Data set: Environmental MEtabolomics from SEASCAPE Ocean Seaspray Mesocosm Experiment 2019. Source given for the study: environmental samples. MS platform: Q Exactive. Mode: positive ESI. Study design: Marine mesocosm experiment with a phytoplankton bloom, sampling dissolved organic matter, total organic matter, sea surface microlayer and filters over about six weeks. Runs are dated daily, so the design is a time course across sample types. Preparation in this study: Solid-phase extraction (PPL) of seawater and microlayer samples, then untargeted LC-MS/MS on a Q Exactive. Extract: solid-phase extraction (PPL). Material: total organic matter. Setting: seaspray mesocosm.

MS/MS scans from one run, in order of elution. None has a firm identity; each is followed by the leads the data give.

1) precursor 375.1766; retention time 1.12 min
375.1775 100.0 [C16H27N2O8+ (precursor)]
331.1505 44.2 [C14H23N2O7+]
316.1270 22.6 [C13H20N2O7+•]
342.1425 14.0 [C15H22N2O7+•]
310.1164 13.1 [C14H18N2O6+•]
360.1533 12.1 [C15H24N2O8+•]
244.1049 12.0 [C10H16N2O5+•]
257.1129 6.7 [C11H17N2O5+]
315.1208 6.5
311.1242 6.3 [C14H19N2O6+]
256.1049 5.8 [C11H16N2O5+•]
283.1299 5.3 [C13H19N2O5+]
285.1087 3.6 [C12H17N2O6+]
245.0893 3.6
301.1408 3.4
184.0842 3.3
213.0874 3.3 [C9H13N2O4+]
315.1563 2.2 [C14H23N2O6+]
Assignment: C16H27N2O8+; most likely C16H26N2O8 as [M+H]+. No structure assigned.

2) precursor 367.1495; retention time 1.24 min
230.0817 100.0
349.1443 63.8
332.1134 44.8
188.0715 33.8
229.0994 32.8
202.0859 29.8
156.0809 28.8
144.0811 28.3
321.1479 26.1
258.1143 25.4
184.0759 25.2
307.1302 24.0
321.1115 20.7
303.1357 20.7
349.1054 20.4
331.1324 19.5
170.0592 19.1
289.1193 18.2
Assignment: By mass alone: 156.0809 C11H10N+, 144.0811 C10H10N+. Formula: undetermined. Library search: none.

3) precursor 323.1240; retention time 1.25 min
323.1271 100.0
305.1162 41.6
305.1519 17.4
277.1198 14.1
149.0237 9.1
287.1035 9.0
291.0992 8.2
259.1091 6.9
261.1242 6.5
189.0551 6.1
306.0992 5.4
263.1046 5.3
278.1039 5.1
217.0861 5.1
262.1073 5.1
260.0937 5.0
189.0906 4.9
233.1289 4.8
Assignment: Precursor loses 2 H2O to 287.1035. Formula: undetermined. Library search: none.

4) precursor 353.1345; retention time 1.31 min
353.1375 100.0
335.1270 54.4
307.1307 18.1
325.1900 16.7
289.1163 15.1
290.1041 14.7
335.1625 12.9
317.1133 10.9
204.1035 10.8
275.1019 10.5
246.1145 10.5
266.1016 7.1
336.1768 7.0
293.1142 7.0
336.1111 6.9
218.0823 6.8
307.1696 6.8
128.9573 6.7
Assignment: Precursor loses 2 H2O to 317.1133, C2H4O2 to 293.1142. Formula: undetermined. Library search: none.

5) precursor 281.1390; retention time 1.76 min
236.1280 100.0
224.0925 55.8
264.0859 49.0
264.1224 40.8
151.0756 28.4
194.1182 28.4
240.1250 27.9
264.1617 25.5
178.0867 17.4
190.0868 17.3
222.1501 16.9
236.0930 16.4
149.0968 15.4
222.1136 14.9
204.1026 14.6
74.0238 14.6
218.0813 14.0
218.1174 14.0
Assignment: Precursor loses C5H8O4 to 149.0968. By mass alone: 151.0756 C9H11O2+, 74.0238 C2H4NO2+. Formula: undetermined. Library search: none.

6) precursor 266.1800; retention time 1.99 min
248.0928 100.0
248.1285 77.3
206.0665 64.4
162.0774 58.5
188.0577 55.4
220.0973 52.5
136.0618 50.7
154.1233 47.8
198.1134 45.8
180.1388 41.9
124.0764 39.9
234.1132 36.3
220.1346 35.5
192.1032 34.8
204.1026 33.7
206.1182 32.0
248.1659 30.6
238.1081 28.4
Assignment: Formula: undetermined. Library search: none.

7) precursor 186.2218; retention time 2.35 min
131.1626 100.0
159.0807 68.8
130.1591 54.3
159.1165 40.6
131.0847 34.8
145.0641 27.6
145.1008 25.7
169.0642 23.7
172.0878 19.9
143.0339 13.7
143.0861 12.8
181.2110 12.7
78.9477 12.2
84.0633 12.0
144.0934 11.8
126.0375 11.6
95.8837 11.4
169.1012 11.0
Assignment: The ion is C12H28N+. Much of the strong signal is not assigned to this ion.

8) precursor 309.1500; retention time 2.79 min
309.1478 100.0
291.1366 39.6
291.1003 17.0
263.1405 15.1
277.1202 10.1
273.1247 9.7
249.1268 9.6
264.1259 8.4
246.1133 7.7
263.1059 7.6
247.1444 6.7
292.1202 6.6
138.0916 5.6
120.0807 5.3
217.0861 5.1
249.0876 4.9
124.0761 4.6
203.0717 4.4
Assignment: By mass alone: 124.0761 C7H10NO+. Formula: undetermined. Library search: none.

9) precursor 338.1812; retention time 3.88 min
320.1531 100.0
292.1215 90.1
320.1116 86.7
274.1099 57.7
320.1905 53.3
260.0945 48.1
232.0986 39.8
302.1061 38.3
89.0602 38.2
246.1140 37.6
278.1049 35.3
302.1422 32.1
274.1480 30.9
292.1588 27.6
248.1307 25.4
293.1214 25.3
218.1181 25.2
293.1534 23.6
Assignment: By mass alone: 89.0602 C4H9O2+. Commonly read as 89.0602 (polyethylene glycol unit), though other structures fit. Formula: undetermined. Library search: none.

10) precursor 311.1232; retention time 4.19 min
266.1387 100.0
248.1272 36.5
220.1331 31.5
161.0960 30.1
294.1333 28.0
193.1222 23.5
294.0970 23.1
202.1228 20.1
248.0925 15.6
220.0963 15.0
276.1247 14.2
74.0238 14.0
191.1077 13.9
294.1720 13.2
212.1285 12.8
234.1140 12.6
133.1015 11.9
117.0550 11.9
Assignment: Precursor loses NH3 to 294.0970. By mass alone: 133.1015 C10H13+, 117.0550 C5H9O3+, 74.0238 C2H4NO2+. Formula: undetermined. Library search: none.

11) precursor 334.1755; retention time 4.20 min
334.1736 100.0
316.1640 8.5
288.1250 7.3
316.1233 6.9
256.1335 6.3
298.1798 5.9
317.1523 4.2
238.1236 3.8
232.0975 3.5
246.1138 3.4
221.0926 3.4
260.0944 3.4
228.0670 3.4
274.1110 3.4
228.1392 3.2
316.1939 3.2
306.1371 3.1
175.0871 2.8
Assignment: Precursor loses H2O to 316.1640. Formula: undetermined. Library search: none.

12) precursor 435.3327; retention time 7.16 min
210.1495 100.0 [C12H20NO2+]
209.1652 94.5 [C12H21N2O+]
226.1918 32.3 [C12H24N3O+]
435.3336 30.7 [C24H43N4O3+ (precursor)]
100.1120 27.7 [C6H14N+]
182.1543 27.6 [C11H20NO+]
336.2277 20.0 [C18H30N3O3+]
210.1673 18.4
211.1526 16.9
139.0868 9.8 [C7H11N2O+]
228.1599 8.9 [C12H22NO3+]
128.0708 8.8 [C6H10NO2+]
337.2319 6.8
335.2450 5.8 [C18H31N4O2+]
227.1941 5.6
183.1577 5.0
127.0867 4.7 [C6H11N2O+]
111.0441 4.1 [C6H7O2+]
Assignment: C24H43N4O3+; most likely C24H42N4O3 as [M+H]+. No structure assigned.

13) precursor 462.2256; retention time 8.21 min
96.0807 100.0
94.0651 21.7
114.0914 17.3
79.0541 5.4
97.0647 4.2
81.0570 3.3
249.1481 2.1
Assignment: Candidate ion formulas, none certain: C21H37NO8P+ (score 0.61, explains 93%). Top candidate: [M+H]+ of C21H36NO8P. If C21H37NO8P+: fragments: 114.0914 C6H12NO+, 97.0647 C6H9O+, 96.0807 C6H10N+, 94.0651 C6H8N+, 79.0541 C6H7+. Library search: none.

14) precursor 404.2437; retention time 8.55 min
344.2224 100.0 [C21H30NO3+]
404.2419 87.8 [C23H34NO5+ (precursor)]
135.0806 5.7 [C9H11O+]
360.2523 4.3 [C22H34NO3+]
386.1978 3.3
256.2052 2.8
386.1650 2.2
237.1124 2.2
234.1481 2.1
287.1126 2.1
Assignment: Best ion formula, uncertain: C23H34NO5+.

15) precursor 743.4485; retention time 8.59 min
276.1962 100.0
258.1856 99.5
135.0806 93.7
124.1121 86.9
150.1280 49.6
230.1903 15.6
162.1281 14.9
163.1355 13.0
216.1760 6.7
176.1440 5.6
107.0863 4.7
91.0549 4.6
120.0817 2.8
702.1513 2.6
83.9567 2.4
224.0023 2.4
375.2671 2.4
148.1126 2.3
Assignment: By mass alone: 162.1281 C11H16N+, 150.1280 C10H16N+, 135.0806 C9H11O+, 124.1121 C8H14N+. Formula: undetermined. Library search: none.

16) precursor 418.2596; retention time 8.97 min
344.2224 100.0 [C21H30NO3+]
418.2565 52.4 [C24H36NO5+ (precursor)]
135.0807 4.8 [C9H11O+]
344.1871 4.5 [C20H26NO4+]
400.1824 2.0
Assignment: C24H36NO5+; most likely C24H35NO5 as [M+H]+. No structure assigned.

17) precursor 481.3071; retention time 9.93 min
481.3074 100.0 [C29H41N2O4+ (precursor)]
303.2072 78.7 [C18H27N2O2+]
463.2968 13.0 [C29H39N2O3+]
285.1962 10.7 [C18H25N2O+]
152.1074 8.6 [C9H14NO+]
161.0965 8.3 [C11H13O+]
315.2086 3.7
321.2183 3.3 [C18H29N2O3+]
134.0987 3.2
133.1016 3.2 [C10H13+]
190.1248 2.7
138.0933 2.6
212.9512 2.1
301.1893 2.0
312.1956 1.8
119.0880 1.7
163.1146 1.6
Assignment: Best ion formula, uncertain: C29H41N2O4+.
Candidates for C29H40N2O4 [M+H]+, with the chance of each: CCC1C(C)CC2C1C=CC1C3CC=CC(=O)NCCCC4NC(=O)C(=C4O)C(=O)CCC3CC12 (in silico) (0.13); none of these (0.87)

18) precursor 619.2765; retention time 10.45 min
436.2242 100.0 [C25H30N3O4+]
480.2273 71.2 [C30H30N3O3+]
601.2905 8.7
436.1749 6.8 [C25H26NO6+]
480.1582 6.5
435.2264 6.2 [C26H31N2O4+]
407.1922 5.1 [C19H27N4O6+]
434.2207 4.3
406.1809 3.8
557.2935 3.8
363.1994 3.6
348.1769 3.1
Assignment: C33H39N4O8+; most likely C33H38N4O8 as [M+H]+. No structure assigned. Likely class: Tetrapyrroles and derivatives. A better scan would help confirm this.

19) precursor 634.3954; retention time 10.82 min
172.0607 100.0 [C7H10NO4+]
616.4067 91.0
89.0596 60.5
133.0863 40.4
190.0713 31.9 [C7H12NO5+]
145.1015 27.0 [C11H13+]
96.0444 25.5 [C5H6NO+]
131.0856 20.4 [C10H11+]
119.0854 19.7 [C9H11+]
159.1177 18.6 [C12H15+]
87.0437 17.9 [C4H7O2+]
105.0697 17.3 [C8H9+]
121.1012 16.7 [C9H13+]
548.3215 16.4 [C30H46NO8+]
133.1011 14.3 [C10H13+]
171.1163 13.9 [C13H15+]
93.0696 13.8 [C7H9+]
107.0853 13.3 [C8H11+]
Assignment: Best ion formula, uncertain: C35H56NO9+.

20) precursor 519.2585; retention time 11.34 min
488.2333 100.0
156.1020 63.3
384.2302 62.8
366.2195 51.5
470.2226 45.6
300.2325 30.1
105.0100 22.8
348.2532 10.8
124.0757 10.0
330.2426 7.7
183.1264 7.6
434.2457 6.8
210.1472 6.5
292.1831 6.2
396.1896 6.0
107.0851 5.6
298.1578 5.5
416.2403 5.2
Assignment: By mass alone: 156.1020 C8H14NO2+, 124.0757 C7H10NO+, 107.0851 C8H11+. Formula: undetermined. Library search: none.

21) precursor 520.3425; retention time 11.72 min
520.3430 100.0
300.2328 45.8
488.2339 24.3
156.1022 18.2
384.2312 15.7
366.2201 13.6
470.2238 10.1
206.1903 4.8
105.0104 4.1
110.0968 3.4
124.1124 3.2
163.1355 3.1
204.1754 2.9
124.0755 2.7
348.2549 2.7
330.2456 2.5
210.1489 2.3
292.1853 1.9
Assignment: By mass alone: 156.1022 C8H14NO2+, 124.1124 C8H14N+, 124.0755 C7H10NO+, 110.0968 C7H12N+. Formula: undetermined. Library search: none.

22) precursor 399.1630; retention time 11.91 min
295.1156 100.0 [C13H20NaO6+]
209.0788 65.1 [C9H14NaO4+]
207.0654 60.5 [C11H11O4+]
213.0737 58.2 [C8H14NaO5+]
149.0235 55.8 [C8H5O3+]
399.1659 48.5 [C17H28NaO9+ (precursor)]
323.1494 45.8 [C17H23O6+]
299.1105 38.0 [C12H20NaO7+]
189.0551 22.9 [C11H9O3+]
195.0630 20.0 [C8H12NaO4+]
99.0075 11.3 [C4H3O3+]
157.0495 9.5 [C7H9O4+]
265.1056 9.5 [C12H18NaO5+]
59.0491 8.3 [C3H7O+]
247.0961 6.3 [C14H15O4+]
381.1729 6.1
293.1546 5.1
229.1220 5.0 [C15H17O2+]
Assignment: Best ion formula, uncertain: C17H28NaO9+. Another ion of the same compound would help confirm this.

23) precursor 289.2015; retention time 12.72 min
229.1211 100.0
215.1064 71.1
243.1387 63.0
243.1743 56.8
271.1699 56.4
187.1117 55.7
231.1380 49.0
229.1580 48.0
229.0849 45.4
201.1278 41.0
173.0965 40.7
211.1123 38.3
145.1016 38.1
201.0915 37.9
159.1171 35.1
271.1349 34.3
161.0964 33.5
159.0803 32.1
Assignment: Best ion formula, uncertain: C15H29O5+. This spectrum alone may not be enough to confirm it.

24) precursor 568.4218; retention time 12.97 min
550.4279 100.0
170.1178 83.1 [C9H16NO2+]
326.2330 78.1 [C18H32NO4+]
532.4001 51.3 [C32H54NO5+]
308.2224 39.4 [C18H30NO3+]
462.3589 30.7 [C28H48NO4+]
238.1804 28.9 [C14H24NO2+]
444.3483 24.1
298.2393 18.4
95.0854 17.5 [C7H11+]
280.2277 16.6 [C17H30NO2+]
480.3688 14.8 [C28H50NO5+]
296.2222 11.4 [C17H30NO3+]
116.0707 11.2 [C5H10NO2+]
212.1645 11.0 [C12H22NO2+]
210.1492 9.5 [C12H20NO2+]
224.1640 9.5 [C13H22NO2+]
254.1753 9.4 [C14H24NO3+]
Assignment: Best ion formula, uncertain: C32H58NO7+. A better scan would help confirm this.

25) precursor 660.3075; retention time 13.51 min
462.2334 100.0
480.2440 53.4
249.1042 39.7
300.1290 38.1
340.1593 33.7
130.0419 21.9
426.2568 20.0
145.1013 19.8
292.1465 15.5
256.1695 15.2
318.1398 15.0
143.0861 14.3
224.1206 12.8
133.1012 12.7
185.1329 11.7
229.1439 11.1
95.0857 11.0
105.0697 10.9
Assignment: Precursor loses C6H12O6 to 480.2440. By mass alone: 145.1013 C11H13+, 143.0861 C11H11+, 133.1012 C10H13+, 105.0697 C8H9+, 95.0857 C7H11+. Formula: undetermined. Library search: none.
